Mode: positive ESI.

{"id": "S1", "precMz": 114.0660, "mzs": [43.0178, 44.0494, 50.9317, 52.0632, 58.0651, 72.0808, 86.0603, 86.0717, 114.0660], "intensities": [10, 96, 4, 4, 8, 20, 8, 7, 100], "ann": ["C2H3O+ (C2H5N3 lost)", "C2H6N+ (C2H2N2O lost)", "", "", "C3H8N+ (CN2O lost)", "", "", "C3H8N3+ (CO lost)", "precursor"]}
ID: [M+H]+ of C4H7N3O, probably Creatinine, CN1CC(=O)NC1=N. Eluted at 10.5 min. Energy setting: 50.
Possible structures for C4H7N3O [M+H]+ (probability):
- 0.87 Creatinine, CN1CC(=O)NC1=N
- 0.13 something else

{"id": "S2", "precMz": 255.1007, "z": "1+", "mzs": [157.1334, 207.0799, 223.8570, 255.1008], "intensities": [100, 97, 42, 56], "ann": ["C8H17N2O+ (H2O4S lost)", "C7H15N2O3S+ (CH4O2 lost)", "", "precursor"]}
ID: Tentative composition C8H19N2O5S+. A better scan would help confirm this. Eluted at 10.5 min. Energy setting: 50.

{"id": "S3", "precMz": 198.1234, "z": "1+", "mzs": [60.0807, 68.0497, 95.0603, 154.1340, 198.1242], "intensities": [26, 7, 100, 27, 5], "ann": ["C3H10N+ protonated trimethylamine", "C4H6N+", "C5H7N2+", "C8H16N3+ (CO2 lost)", "precursor"]}
ID: [M+H]+ of C9H15N3O2, probably Hercynine, C[N+](C)(C)C(Cc1cnc[nH]1)C(=O)[O-]. Class: Carboxylic acids and derivatives. Eluted at 10.5 min. Energy setting: 50.
Possible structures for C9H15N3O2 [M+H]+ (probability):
- 0.71 Hercynine, C[N+](C)(C)C(Cc1cnc[nH]1)C(=O)[O-]
- 0.29 something else

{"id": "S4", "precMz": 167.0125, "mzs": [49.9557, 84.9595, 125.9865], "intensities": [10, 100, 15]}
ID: Probably not a sample metabolite as such: calcium adduct ion, CaC5H7N2O2+. A better scan would help confirm this. Eluted at 10.5 min. Energy setting: 50.

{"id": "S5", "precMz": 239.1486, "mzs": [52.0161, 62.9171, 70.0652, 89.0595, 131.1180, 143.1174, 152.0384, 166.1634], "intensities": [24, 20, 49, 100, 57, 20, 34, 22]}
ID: Fragments with one fitting formula: 143.1174 C7H15N2O+, 131.1180 C6H15N2O+, 89.0595 C4H9O2+, 70.0652 C4H8N+. Often a marker: 89.0595 (polyethylene glycol unit), 70.0652 (proline immonium); isomers are possible. Formula: undetermined. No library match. Eluted at 10.5 min. Energy setting: 50.

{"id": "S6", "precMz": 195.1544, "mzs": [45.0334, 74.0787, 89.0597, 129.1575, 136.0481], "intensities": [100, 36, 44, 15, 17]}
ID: Formula: undetermined. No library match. The spectrum may be mixed. Eluted at 10.5 min. Energy setting: 50.

{"id": "S7", "precMz": 189.1344, "z": "1+", "mzs": [60.0555, 70.0650, 99.0729, 150.8758], "intensities": [56, 100, 44, 46], "ann": ["", "C4H8N+", "", ""]}
ID: C7H17N4O2+; most likely C7H16N4O2 as [M+H]+. No structure assigned. The spectrum may be mixed. Eluted at 10.5 min. Energy setting: 50.
Possible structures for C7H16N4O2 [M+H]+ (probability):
- 0.10 CC(=O)NCCC(O)CNC(=N)N (in silico)
- 0.05 Arginine methyl ester, COC(=O)C(N)CCCN=C(N)N
- 0.85 something else

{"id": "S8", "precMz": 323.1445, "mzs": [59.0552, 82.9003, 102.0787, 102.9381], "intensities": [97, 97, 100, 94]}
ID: Composition C12H23N2O8+; not identified further. A better scan would help confirm this. Some main peaks are unassigned, so the spectrum may be mixed. Eluted at 10.5 min. Energy setting: 50.

{"id": "S9", "precMz": 102.1275, "z": "1+", "mzs": [46.0653, 58.0650, 74.0963, 102.1276], "intensities": [7, 6, 13, 100], "ann": ["C2H8N+ (C4H8 lost)", "C3H8N+ (C3H8 lost)", "C4H12N+ (C2H4 lost)", "precursor"]}
ID: [M+H]+ of C6H15N, probably Triethylamine, CCN(CC)CC. Eluted at 10.5 min. Energy setting: 50.
Possible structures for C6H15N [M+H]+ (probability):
- 0.71 Triethylamine, CCN(CC)CC
- 0.29 something else

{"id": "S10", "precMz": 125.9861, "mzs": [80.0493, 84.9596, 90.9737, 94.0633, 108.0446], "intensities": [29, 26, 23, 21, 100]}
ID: Formula: undetermined. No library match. Eluted at 10.5 min. Energy setting: 50.

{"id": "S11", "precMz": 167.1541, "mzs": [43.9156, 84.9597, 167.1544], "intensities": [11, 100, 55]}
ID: Reads as inorganic or metal-containing ion. A better scan would help confirm this. The spectrum may be mixed. Eluted at 10.5 min. Energy setting: 50.

{"id": "S12", "precMz": 199.1803, "mzs": [74.0965, 95.0606, 96.0638, 100.0760, 112.0032, 114.9670, 199.1799], "intensities": [100, 57, 50, 53, 33, 33, 34], "ann": ["C4H12N+", "C5H7N2+", "", "C5H10NO+ (C6H13N lost)", "", "", "precursor"]}
ID: C11H23N2O+; most likely C11H22N2O as [M+H]+. No structure assigned. The spectrum may be mixed. Eluted at 10.5 min. Energy setting: 50.

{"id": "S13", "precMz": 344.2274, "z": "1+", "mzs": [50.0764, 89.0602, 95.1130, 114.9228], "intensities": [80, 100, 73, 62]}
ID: Tentatively heptaethylene glycol, OCCOCCOCCOCCOCCOCCOCCO (C14H30O8, [M+NH4]+). Some main peaks are unassigned, so the spectrum may be mixed. Eluted at 10.5 min. Energy setting: 50.

{"id": "S14", "precMz": 239.1058, "mzs": [69.9409, 88.0756, 89.0596, 131.1184, 133.0863, 239.1057], "intensities": [11, 23, 56, 28, 13, 100], "ann": ["", "C4H10NO+", "C4H9O2+", "C6H15N2O+", "C6H13O3+", "precursor"]}
ID: Tentatively 4-(2-Hydroxyethyl)-1-piperazineethanesulfonic acid, O=S(=O)(O)CCN1CCN(CCO)CC1 (C8H18N2O4S, [M+H]+). The spectrum may be mixed. Eluted at 10.5 min. Energy setting: 50.
Possible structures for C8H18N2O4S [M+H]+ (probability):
- 0.60 4-(2-Hydroxyethyl)-1-piperazineethanesulfonic acid, O=S(=O)(O)CCN1CCN(CCO)CC1
- 0.40 something else

{"id": "S15", "precMz": 182.1649, "mzs": [43.9949, 97.0760, 100.9492, 111.0924, 139.1233], "intensities": [23, 29, 26, 30, 100], "ann": ["", "C5H9N2+ (C5H11N lost)", "", "C6H11N2+ (C4H9N lost)", "C8H15N2+ (C2H5N lost)"]}
ID: C10H20N3+; most likely C10H19N3 as [M+H]+. No structure assigned. Eluted at 10.5 min. Energy setting: 50.

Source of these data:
Instrument: Thermo Orbitrap Exploris 240
Run type: pooled QC
Sample: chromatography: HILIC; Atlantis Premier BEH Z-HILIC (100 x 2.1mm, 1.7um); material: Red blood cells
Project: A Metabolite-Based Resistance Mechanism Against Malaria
